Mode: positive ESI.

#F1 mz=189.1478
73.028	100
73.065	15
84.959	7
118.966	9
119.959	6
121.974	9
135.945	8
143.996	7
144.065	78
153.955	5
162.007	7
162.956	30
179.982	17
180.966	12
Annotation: Best ion formula, uncertain: C10H21O3+. This ion alone may not settle the call. Much of the strong signal is not assigned to this ion. Eluted at 7.8 min.

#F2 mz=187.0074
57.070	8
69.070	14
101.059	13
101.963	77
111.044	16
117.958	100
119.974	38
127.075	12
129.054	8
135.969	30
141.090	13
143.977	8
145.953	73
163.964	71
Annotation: By mass alone: 111.044 C6H7O2+. No confident formula. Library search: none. Eluted at 7.8 min.

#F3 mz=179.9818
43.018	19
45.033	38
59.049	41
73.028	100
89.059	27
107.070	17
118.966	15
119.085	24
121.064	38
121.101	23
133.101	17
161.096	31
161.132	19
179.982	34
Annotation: No confident formula. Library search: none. Eluted at 7.8 min.

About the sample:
Organism: Archangium primigenium
Acquired on: Orbitrap Fusion
Method: Orbitrap Fusion
Project: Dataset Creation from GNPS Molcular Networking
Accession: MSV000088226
